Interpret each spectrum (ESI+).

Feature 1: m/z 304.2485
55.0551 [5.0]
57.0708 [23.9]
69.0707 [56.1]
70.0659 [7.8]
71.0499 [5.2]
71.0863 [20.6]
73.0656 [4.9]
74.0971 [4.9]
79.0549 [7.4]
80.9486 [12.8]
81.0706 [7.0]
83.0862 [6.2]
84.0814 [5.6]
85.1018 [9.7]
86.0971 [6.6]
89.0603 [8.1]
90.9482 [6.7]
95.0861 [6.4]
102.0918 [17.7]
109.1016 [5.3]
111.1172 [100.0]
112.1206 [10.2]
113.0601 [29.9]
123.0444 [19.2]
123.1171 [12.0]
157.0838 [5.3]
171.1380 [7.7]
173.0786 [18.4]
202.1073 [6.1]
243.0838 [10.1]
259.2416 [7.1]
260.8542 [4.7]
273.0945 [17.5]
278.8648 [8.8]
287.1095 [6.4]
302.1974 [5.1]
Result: By mass alone: 111.1172 C8H15+, 102.0918 C5H12NO+, 95.0861 C7H11+, 89.0603 C4H9O2+, 86.0971 C5H12N+, 85.1018 C6H13+, 84.0814 C5H10N+, 83.0862 C6H11+, 81.0706 C6H9+, 79.0549 C6H7+, 71.0863 C5H11+, 71.0499 C4H7O+, 70.0659 C4H8N+, 69.0707 C5H9+. Retention 3.4 min.

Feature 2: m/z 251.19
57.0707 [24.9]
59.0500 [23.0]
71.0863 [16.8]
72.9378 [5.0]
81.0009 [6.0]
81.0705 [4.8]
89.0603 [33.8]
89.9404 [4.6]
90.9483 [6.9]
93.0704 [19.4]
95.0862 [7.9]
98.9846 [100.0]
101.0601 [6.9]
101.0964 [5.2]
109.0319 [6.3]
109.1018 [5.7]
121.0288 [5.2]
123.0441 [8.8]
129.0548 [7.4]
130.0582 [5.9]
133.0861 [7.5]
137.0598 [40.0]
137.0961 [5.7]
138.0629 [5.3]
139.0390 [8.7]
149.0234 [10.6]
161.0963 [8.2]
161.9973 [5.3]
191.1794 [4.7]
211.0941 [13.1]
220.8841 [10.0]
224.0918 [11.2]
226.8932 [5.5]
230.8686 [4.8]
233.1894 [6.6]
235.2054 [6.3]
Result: By mass alone: 101.0964 C6H13O+, 71.0863 C5H11+, 59.0500 C3H7O+, 57.0707 C4H9+. Retention 3.3 min.

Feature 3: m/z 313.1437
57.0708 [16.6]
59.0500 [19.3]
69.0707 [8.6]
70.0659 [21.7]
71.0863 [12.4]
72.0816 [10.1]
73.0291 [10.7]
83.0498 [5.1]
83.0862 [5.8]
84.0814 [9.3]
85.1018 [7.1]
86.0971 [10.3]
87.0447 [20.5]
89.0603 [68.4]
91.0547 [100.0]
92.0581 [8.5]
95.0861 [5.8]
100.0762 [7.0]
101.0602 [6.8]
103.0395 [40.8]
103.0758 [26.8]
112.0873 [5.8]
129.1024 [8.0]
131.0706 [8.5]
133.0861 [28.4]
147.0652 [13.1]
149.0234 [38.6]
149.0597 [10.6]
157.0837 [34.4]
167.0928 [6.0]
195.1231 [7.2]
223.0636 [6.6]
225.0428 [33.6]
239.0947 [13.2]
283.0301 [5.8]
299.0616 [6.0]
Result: By mass alone: 131.0706 C6H11O3+, 129.1024 C6H13N2O+, 112.0873 C5H10N3+, 103.0758 C5H11O2+, 103.0395 C4H7O3+, 101.0602 C5H9O2+, 100.0762 C5H10NO+, 95.0861 C7H11+, 91.0547 C7H7+, 89.0603 C4H9O2+, 87.0447 C4H7O2+, 86.0971 C5H12N+, 85.1018 C6H13+, 84.0814 C5H10N+, 83.0862 C6H11+, 83.0498 C5H7O+, 73.0291 C3H5O2+, 72.0816 C4H10N+, 71.0863 C5H11+, 70.0659 C4H8N+, 69.0707 C5H9+, 59.0500 C3H7O+. Commonly read as 91.0547 (benzyl or tropylium), 89.0603 (polyethylene glycol unit), 70.0659 (proline immonium), though other structures fit. Retention 3.4 min.

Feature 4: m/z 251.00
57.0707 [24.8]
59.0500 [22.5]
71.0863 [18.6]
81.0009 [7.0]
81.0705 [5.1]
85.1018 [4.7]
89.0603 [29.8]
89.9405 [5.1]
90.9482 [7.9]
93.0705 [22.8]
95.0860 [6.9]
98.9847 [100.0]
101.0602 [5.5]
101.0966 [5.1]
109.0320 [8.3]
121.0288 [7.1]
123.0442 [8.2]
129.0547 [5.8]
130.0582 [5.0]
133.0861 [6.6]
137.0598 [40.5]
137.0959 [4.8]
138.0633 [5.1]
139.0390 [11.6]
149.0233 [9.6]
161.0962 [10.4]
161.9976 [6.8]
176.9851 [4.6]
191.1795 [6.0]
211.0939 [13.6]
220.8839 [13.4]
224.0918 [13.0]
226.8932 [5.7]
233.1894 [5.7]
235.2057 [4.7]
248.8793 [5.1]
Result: No confident match or formula. Retention 3.3 min.

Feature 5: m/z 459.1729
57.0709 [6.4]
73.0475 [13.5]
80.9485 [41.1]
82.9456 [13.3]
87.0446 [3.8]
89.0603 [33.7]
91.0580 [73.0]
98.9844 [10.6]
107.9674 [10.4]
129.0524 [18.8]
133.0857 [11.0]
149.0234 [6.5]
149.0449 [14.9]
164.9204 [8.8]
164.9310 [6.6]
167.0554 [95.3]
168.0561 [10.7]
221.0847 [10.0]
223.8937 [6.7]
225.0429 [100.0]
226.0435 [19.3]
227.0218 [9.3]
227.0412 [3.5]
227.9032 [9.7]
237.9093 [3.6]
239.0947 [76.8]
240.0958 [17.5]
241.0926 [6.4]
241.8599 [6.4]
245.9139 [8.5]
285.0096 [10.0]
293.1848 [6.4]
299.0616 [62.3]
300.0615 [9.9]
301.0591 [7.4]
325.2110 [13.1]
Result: Likely siloxane background ion. Retention 3.3 min.

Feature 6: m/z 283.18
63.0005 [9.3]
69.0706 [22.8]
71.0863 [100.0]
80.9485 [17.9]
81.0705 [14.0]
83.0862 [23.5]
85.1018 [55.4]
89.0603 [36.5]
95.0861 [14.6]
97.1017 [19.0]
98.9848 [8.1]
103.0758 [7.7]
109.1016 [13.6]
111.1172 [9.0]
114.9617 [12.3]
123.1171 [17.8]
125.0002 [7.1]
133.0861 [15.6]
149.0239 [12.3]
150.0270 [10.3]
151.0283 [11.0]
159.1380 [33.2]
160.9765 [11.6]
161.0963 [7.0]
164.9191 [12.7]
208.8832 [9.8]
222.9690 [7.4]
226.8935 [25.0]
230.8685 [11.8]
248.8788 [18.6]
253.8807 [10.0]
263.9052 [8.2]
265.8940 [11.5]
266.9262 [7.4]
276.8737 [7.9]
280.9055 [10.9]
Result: By mass alone: 123.1171 C9H15+, 111.1172 C8H15+, 109.1016 C8H13+, 103.0758 C5H11O2+, 97.1017 C7H13+, 95.0861 C7H11+, 89.0603 C4H9O2+, 85.1018 C6H13+, 83.0862 C6H11+, 81.0705 C6H9+, 71.0863 C5H11+, 69.0706 C5H9+. Commonly read as 89.0603 (polyethylene glycol unit), though other structures fit. Retention 3.3 min.

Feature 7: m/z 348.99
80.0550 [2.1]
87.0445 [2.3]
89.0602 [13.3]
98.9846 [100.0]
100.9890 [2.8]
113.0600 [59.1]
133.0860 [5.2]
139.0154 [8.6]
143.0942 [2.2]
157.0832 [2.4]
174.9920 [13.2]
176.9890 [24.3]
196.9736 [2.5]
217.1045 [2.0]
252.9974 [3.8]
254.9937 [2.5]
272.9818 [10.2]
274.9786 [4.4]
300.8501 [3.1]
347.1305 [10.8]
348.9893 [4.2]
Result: By mass alone: 113.0600 C6H9O2+, 89.0602 C4H9O2+. Retention 3.4 min.

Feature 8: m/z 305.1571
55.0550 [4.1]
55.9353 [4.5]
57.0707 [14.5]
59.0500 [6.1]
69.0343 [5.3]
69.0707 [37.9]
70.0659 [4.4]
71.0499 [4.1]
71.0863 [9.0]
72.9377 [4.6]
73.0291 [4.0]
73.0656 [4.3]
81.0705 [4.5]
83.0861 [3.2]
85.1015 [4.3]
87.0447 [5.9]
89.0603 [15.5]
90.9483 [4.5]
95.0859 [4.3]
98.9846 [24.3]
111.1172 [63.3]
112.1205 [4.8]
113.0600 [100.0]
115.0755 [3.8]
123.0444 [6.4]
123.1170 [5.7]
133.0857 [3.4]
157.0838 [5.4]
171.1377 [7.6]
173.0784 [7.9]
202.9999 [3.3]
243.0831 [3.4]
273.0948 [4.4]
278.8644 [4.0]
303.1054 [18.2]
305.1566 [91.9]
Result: By mass alone: 123.1170 C9H15+, 123.0444 C7H7O2+, 113.0600 C6H9O2+, 111.1172 C8H15+, 89.0603 C4H9O2+, 87.0447 C4H7O2+, 71.0863 C5H11+, 69.0707 C5H9+, 69.0343 C4H5O+, 57.0707 C4H9+. Commonly read as 89.0603 (polyethylene glycol unit), though other structures fit. Retention 3.4 min.

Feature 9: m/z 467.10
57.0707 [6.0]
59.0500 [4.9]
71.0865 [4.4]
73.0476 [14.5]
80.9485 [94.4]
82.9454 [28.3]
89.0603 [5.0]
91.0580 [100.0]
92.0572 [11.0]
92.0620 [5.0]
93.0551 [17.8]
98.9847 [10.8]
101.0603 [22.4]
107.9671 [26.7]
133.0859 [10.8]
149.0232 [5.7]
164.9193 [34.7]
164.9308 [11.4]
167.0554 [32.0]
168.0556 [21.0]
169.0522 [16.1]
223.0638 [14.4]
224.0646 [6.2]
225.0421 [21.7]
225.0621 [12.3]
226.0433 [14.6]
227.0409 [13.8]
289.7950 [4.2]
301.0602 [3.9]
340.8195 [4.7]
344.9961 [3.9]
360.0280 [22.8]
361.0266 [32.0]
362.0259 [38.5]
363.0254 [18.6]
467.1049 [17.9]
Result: By mass alone: 101.0603 C5H9O2+, 93.0551 C3H9O3+, 89.0603 C4H9O2+, 57.0707 C4H9+. Retention 3.3 min.

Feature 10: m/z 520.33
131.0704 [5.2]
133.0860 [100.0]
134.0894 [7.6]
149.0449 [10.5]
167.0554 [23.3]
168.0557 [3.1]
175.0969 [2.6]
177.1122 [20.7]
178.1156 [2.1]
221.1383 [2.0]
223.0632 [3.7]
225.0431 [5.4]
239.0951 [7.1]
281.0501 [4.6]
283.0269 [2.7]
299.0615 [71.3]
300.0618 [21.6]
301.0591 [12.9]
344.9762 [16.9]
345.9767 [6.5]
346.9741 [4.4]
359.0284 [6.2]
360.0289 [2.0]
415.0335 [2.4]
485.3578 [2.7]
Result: Likely siloxane background ion. Retention 3.4 min.

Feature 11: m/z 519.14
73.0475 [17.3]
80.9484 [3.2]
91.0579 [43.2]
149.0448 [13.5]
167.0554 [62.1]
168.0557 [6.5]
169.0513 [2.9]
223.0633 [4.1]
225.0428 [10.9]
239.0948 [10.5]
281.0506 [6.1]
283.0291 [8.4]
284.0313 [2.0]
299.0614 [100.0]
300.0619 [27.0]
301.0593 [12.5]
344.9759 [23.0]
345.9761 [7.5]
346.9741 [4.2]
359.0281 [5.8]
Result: Likely siloxane background ion. Retention 3.3 min.

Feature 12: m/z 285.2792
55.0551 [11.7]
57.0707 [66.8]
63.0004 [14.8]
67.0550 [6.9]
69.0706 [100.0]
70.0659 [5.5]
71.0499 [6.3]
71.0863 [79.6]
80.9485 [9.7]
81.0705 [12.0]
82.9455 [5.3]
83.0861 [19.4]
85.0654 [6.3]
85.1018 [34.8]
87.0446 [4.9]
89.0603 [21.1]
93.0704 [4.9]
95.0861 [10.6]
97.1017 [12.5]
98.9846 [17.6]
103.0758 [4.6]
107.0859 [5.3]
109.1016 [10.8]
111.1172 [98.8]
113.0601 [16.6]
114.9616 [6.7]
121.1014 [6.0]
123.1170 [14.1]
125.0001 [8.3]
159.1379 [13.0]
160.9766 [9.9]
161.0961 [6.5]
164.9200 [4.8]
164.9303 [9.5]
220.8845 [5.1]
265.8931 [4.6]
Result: By mass alone: 111.1172 C8H15+, 97.1017 C7H13+, 89.0603 C4H9O2+, 85.1018 C6H13+, 85.0654 C5H9O+, 83.0861 C6H11+, 81.0705 C6H9+, 71.0863 C5H11+, 71.0499 C4H7O+, 70.0659 C4H8N+, 69.0706 C5H9+, 67.0550 C5H7+. Commonly read as 89.0603 (polyethylene glycol unit), though other structures fit. Retention 3.4 min.

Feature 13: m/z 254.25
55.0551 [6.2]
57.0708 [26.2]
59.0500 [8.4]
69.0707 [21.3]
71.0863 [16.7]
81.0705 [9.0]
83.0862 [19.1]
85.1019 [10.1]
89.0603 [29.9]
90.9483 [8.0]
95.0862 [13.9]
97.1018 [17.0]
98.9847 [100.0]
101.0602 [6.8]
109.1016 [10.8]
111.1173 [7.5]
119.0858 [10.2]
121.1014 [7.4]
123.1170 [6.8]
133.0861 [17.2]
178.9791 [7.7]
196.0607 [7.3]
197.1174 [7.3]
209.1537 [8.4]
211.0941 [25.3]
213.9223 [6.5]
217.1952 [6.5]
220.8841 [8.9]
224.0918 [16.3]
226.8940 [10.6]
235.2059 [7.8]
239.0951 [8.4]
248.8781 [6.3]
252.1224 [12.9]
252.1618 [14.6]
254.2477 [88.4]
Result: By mass alone: 123.1170 C9H15+, 111.1173 C8H15+, 109.1016 C8H13+, 97.1018 C7H13+, 95.0862 C7H11+, 85.1019 C6H13+, 83.0862 C6H11+, 81.0705 C6H9+, 71.0863 C5H11+, 69.0707 C5H9+, 59.0500 C3H7O+. Retention 3.3 min.

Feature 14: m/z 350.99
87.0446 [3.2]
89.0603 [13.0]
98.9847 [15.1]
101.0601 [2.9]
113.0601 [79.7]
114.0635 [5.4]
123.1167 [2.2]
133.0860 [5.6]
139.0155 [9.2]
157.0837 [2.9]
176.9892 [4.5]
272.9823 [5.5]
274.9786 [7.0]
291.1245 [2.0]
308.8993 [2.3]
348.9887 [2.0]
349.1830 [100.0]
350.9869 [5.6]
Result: By mass alone: 113.0601 C6H9O2+, 89.0603 C4H9O2+. Retention 3.4 min.

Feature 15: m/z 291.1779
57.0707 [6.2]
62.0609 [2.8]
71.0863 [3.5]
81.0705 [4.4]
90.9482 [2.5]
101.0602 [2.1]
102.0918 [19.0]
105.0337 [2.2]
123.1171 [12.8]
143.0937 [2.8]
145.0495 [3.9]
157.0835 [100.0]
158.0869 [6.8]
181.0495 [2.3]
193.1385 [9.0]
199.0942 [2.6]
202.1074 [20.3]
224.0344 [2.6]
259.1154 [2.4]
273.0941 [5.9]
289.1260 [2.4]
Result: By mass alone: 123.1171 C9H15+, 102.0918 C5H12NO+. Retention 3.4 min.

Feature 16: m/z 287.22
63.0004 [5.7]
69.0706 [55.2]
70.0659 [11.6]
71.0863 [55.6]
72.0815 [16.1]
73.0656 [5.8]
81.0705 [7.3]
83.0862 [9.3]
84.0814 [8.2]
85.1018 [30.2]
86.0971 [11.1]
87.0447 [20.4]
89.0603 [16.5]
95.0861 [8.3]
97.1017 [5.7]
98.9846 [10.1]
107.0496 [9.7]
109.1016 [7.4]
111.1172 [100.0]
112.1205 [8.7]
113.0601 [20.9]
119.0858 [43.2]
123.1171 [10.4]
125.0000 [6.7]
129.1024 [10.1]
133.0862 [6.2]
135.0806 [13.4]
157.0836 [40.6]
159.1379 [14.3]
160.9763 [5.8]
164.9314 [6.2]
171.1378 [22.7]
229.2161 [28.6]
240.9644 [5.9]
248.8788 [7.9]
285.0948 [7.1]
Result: By mass alone: 123.1171 C9H15+, 87.0447 C4H7O2+, 86.0971 C5H12N+, 85.1018 C6H13+, 84.0814 C5H10N+, 83.0862 C6H11+, 81.0705 C6H9+, 73.0656 C4H9O+, 72.0815 C4H10N+, 71.0863 C5H11+, 70.0659 C4H8N+, 69.0706 C5H9+. Retention 3.4 min.

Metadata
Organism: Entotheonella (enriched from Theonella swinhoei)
Instrument: Q Exactive
Project: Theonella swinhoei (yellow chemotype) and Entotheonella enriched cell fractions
